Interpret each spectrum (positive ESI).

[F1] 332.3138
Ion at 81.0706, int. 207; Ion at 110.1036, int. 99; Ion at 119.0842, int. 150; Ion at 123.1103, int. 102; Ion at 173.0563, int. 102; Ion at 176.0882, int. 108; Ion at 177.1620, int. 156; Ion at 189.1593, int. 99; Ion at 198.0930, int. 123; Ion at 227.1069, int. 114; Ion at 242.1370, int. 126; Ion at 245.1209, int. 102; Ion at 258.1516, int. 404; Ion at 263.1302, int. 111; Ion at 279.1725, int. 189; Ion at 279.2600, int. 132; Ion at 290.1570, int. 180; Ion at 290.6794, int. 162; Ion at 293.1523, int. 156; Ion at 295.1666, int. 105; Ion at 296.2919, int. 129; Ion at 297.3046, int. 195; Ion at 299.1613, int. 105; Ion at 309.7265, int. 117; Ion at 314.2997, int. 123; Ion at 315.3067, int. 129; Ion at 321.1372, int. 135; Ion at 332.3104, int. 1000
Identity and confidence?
Ion formula C19H42NO3+; adduct and structure open. A better scan would help confirm this. Much of the strong signal is not assigned to this ion. tR 7.0 min.

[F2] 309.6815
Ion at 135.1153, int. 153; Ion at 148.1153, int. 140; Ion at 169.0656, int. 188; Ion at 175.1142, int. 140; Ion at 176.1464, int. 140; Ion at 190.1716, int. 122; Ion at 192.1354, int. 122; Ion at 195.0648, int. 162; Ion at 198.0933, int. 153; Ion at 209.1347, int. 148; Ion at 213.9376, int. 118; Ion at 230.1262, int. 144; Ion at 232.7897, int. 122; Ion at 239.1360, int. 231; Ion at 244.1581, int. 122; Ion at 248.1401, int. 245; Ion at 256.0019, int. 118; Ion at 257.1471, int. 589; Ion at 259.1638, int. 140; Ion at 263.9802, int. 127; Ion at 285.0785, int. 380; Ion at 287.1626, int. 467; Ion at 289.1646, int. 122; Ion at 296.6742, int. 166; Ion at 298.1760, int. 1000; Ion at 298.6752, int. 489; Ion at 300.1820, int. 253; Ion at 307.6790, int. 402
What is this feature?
No confident formula. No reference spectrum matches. tR 7.2 min.

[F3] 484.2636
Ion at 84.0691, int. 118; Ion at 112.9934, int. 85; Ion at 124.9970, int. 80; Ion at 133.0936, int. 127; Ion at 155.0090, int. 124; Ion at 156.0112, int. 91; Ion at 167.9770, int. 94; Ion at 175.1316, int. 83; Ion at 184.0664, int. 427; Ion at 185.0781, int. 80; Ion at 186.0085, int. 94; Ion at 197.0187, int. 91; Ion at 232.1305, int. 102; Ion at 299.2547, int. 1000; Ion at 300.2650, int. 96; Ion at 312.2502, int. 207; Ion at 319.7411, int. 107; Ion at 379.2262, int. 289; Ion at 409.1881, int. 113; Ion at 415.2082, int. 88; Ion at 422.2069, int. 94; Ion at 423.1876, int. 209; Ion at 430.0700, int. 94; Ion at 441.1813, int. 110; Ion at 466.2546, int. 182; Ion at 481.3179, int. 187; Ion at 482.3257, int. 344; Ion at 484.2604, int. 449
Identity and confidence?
Tentatively the lipid LPS 15:0 (C21H42NO9P, [M+H]+). tR 7.0 min.

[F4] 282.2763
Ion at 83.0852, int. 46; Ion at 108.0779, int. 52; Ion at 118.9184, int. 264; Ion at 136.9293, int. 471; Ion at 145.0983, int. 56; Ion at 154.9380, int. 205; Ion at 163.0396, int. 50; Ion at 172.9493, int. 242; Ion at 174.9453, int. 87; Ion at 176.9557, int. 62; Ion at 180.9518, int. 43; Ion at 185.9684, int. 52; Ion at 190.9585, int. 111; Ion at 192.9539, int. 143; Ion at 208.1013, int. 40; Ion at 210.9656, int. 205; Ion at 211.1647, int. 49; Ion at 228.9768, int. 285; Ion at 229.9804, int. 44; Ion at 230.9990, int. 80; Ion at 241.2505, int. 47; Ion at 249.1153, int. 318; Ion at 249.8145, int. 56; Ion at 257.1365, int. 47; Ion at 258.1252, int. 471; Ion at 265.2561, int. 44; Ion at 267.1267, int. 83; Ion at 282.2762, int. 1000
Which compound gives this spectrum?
Ion formula C18H36NO+; adduct and structure open. A better scan would help confirm this. Much of the strong signal is not assigned to this ion. tR 6.9 min.

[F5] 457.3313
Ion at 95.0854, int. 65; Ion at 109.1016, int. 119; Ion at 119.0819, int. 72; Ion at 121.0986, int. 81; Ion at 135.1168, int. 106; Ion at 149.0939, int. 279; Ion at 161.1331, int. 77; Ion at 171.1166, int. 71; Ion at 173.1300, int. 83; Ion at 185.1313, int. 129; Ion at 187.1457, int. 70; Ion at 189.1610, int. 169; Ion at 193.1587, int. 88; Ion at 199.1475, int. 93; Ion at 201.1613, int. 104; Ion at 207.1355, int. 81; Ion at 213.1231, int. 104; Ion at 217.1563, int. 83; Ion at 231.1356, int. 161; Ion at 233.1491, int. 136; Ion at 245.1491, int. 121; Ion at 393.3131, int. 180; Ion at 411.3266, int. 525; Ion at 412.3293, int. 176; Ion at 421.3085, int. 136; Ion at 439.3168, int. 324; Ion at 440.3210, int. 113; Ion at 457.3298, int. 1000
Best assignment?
Likely formula C29H44O4 ([M+H]+, ion C29H45O4+). tR 7.2 min.
Possible structures for C29H44O4 [M+H]+ (probability): 30-Norhederagenin, C=C1CCC2(C(=O)O)CCC3(C)C(=CCC4C5(C)CCC(O)C(C)(CO)C5CCC43C)C2C1: 11% | CC(C)=CCCC1=C2C(CC3(C)C2CC(O)C2C4(C)CCC(O)C(C)C4CCC23C)OC1=O: 4% | none of these: 85%
Fragment ions: 457.3298: C29H45O4+ precursor | 439.3168: C29H43O3+ | 421.3085: C29H41O2+ | 393.3131: C28H41O+ | 245.1491: C16H21O2+ | 231.1356: C15H19O2+ | 217.1563: C15H21O+ | 207.1355: C13H19O2+ | 201.1613: C15H21+ | 189.1610: C14H21+ | 187.1457: C14H19+ | 185.1313: C14H17+ | 173.1300: C13H17+ | 149.0939: C10H13O+ | 95.0854: C7H11+

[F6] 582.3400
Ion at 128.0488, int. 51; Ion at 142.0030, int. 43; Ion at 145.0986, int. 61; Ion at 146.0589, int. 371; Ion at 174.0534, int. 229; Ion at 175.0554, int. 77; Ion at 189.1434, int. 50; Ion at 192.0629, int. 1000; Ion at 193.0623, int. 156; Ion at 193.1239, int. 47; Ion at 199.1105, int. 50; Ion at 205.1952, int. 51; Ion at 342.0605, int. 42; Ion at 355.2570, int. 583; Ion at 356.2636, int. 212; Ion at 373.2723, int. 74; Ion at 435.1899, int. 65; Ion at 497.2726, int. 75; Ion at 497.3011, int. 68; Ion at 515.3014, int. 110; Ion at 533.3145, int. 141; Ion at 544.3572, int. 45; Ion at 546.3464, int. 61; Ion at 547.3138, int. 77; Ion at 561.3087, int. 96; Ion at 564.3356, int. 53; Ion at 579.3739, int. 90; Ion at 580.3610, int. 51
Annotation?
Likely formula C34H47NO7 ([M+H]+, ion C34H48NO7+). Likely class: Steroids and steroid derivatives. A better scan would help confirm this. tR 7.0 min.
Possible structures for C34H47NO7 [M+H]+ (probability): CC(CCC(=O)O)C1CCC2C3C(O)CC4CC(OC(=O)CC5C(=O)Nc6ccccc65)CCC4(C)C3CC(O)C12C (in silico): 15% | none of these: 85%
Fragment ions: 355.2570: C24H35O2+ | 199.1105: C14H15O+ | 193.0623: C14H9O+ | 192.0629: C10H10NO3+ | 174.0534: C10H8NO2+ | 146.0589: C9H8NO+ | 145.0986: C11H13+ | 128.0488: C9H6N+

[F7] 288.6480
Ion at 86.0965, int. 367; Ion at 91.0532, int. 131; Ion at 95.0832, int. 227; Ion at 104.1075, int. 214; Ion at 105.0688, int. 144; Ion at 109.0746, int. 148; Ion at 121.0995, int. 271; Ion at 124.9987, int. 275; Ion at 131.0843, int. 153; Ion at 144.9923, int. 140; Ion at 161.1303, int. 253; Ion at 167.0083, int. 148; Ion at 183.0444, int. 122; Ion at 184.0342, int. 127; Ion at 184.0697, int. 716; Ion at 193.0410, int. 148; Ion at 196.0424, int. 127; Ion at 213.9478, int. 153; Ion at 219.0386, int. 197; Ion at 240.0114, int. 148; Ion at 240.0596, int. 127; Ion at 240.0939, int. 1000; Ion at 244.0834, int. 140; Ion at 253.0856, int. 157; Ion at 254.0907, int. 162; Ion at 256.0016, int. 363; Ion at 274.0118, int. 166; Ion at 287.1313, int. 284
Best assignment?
Fragments with one fitting formula: 86.0965 C5H12N+. Commonly read as 86.0965 (leucine or isoleucine immonium), though other structures fit. No confident formula. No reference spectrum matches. tR 7.3 min.

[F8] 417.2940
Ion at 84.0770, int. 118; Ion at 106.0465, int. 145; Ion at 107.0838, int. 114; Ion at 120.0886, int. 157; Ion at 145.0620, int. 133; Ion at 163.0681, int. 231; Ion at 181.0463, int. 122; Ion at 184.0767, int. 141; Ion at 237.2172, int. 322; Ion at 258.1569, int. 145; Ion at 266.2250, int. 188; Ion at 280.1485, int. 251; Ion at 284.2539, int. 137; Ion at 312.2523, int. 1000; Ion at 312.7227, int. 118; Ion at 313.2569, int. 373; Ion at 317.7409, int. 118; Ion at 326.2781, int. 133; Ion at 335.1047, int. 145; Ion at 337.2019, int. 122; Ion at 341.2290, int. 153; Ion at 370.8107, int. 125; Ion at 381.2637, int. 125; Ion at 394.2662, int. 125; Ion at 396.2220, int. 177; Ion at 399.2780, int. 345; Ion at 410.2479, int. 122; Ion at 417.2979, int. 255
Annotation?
Tentative composition C21H41N2O6+. tR 7.2 min.

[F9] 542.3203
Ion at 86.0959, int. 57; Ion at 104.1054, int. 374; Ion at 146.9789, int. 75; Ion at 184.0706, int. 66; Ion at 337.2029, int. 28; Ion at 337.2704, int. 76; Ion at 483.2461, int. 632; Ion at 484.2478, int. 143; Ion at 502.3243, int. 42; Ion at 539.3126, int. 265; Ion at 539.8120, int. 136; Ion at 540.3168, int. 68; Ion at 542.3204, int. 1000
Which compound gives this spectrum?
Likely formula C26H50NO7P ([M+Na]+, ion C26H50NNaO7P+). Likely class: Glycerophospholipids. tR 7.2 min.
Fragment ions: 542.3204: C26H50NNaO7P+ precursor | 483.2461: C23H41NaO7P+ | 337.2704: C21H37O3+ | 104.1054: C5H14NO+ | 86.0959: C5H12N+

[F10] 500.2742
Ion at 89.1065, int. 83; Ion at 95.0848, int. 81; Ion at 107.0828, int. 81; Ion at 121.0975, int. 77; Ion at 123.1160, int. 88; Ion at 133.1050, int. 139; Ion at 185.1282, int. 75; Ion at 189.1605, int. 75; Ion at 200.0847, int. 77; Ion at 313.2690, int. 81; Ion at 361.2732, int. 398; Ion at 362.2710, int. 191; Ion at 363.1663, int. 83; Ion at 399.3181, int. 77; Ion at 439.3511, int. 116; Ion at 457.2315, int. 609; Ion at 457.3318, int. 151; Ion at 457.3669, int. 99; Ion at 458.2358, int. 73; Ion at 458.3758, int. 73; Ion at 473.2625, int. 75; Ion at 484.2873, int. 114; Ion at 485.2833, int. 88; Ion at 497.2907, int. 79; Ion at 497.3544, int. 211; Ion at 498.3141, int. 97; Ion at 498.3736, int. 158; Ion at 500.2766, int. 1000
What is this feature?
Mass differences fit HCN to 473.2625. Fragments with one fitting formula: 123.1160 C9H15+, 95.0848 C7H11+, 89.1065 C4H13N2+. No confident formula. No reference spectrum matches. tR 7.2 min.

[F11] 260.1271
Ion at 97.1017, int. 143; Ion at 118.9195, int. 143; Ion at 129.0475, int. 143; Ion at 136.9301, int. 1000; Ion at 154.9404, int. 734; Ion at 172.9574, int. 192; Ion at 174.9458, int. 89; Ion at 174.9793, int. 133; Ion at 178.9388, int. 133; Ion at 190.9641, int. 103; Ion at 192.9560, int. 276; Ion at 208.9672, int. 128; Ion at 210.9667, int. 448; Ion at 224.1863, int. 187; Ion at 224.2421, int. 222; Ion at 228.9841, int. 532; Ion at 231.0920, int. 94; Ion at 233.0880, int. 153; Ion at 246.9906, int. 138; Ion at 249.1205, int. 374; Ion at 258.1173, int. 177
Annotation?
Likely inorganic or metal-containing ion. A better scan would help confirm this. tR 7.0 min.

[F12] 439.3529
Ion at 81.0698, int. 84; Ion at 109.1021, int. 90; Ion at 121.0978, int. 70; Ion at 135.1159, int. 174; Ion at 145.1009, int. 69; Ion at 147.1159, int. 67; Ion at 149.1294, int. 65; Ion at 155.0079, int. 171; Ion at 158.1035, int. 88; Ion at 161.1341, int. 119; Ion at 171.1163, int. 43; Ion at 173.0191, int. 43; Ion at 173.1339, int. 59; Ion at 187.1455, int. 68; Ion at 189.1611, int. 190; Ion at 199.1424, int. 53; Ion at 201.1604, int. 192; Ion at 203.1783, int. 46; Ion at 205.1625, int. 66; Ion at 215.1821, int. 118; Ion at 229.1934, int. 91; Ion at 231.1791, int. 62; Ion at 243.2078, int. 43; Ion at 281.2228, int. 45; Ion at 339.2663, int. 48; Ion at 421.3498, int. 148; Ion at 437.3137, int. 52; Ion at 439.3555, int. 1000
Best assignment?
Tentative composition C30H47O2+. tR 7.3 min.

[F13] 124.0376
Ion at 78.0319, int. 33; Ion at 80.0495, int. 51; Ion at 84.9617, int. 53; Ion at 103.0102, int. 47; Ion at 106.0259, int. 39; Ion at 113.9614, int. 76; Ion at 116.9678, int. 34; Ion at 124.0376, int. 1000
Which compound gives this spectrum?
Likely inorganic or metal-containing ion. A better scan would help confirm this. tR 7.1 min.

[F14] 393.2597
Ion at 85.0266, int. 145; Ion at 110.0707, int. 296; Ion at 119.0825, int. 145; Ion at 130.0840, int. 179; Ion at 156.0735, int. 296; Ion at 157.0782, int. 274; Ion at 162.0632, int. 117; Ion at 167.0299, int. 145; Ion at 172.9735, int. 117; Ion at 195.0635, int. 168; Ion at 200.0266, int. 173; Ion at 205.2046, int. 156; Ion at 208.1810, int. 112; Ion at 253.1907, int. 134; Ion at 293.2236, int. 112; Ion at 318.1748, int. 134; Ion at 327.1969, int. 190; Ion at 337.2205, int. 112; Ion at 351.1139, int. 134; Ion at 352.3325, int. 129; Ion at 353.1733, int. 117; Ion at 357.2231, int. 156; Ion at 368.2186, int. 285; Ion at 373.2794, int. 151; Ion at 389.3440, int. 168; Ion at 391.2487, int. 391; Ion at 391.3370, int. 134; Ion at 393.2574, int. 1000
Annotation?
Tentative composition C21H38NaO5+. A better scan would help confirm this. tR 7.0 min.

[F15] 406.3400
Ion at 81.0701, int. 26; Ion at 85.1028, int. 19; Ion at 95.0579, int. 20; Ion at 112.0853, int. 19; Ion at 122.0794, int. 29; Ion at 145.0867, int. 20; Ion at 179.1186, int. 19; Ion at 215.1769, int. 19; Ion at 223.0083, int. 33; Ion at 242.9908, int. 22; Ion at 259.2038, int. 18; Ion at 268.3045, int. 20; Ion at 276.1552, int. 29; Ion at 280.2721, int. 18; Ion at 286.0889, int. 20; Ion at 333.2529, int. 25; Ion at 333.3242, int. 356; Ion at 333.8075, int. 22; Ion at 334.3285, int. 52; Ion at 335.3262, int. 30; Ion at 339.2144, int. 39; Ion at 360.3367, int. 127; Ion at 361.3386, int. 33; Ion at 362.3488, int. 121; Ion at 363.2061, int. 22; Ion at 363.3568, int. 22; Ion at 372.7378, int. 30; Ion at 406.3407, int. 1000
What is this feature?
Likely formula C24H43N3O2 ([M+H]+, ion C24H44N3O2+). A better scan would help confirm this. tR 7.0 min.
Fragment ions: 406.3407: C24H44N3O2+ precursor | 362.3488: C23H44N3+ | 333.3242: C22H41N2+ | 280.2721: C17H34N3+ | 259.2038: C18H27O+ | 215.1769: C16H23+ | 112.0853: C5H10N3+ | 81.0701: C6H9+

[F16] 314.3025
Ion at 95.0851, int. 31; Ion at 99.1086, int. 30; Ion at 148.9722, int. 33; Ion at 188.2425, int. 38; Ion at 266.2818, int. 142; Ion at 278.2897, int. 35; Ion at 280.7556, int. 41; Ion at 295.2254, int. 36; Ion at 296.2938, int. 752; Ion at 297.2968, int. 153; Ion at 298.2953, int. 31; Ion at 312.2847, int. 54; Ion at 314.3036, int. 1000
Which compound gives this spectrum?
Likely formula C19H39NO2 ([M+H]+, ion C19H40NO2+). tR 7.1 min.

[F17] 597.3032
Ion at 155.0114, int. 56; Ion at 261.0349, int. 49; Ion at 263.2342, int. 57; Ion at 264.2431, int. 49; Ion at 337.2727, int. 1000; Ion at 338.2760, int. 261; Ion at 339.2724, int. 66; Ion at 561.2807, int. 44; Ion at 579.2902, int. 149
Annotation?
Tentative composition C27H50O12P+. A better scan would help confirm this. tR 7.2 min.

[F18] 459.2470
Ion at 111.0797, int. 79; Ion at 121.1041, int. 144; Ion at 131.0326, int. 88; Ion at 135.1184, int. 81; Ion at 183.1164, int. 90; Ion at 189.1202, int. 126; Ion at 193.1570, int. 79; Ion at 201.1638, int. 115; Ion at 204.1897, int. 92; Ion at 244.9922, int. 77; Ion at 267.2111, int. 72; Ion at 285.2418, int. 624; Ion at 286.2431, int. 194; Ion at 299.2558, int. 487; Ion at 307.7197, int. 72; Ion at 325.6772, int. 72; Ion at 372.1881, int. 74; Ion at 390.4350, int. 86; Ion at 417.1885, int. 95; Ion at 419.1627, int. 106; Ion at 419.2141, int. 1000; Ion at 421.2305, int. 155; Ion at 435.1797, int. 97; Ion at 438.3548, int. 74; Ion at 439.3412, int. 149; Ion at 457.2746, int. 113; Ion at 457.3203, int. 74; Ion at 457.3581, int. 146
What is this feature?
Tentative composition C23H40O7P+. May be an in-source fragment. tR 7.0 min.

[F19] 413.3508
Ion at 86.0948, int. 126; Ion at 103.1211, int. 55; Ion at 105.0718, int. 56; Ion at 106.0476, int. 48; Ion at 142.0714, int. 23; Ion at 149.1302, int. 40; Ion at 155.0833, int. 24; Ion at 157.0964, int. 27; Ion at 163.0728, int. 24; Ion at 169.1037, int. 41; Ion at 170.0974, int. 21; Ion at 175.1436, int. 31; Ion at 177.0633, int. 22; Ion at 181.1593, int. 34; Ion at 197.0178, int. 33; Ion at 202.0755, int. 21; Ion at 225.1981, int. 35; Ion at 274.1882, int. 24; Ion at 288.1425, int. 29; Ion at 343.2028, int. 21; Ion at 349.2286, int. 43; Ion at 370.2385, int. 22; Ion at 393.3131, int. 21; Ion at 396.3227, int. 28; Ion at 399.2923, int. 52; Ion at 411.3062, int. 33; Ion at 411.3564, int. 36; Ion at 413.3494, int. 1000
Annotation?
Mass differences fit NH3 to 396.3227. Fragments with one fitting formula: 155.0833 C12H11+, 106.0476 C3H8NO3+, 103.1211 C5H15N2+, 86.0948 C5H12N+. Commonly read as 86.0948 (leucine or isoleucine immonium), though other structures fit. No confident formula. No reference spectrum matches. tR 7.2 min.

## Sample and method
Species: Mus musculus
Acquired on: maXis
Preparation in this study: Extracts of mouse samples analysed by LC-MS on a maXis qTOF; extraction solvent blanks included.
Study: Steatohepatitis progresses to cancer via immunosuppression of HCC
Keywords: HCC, NAFLD, NASH
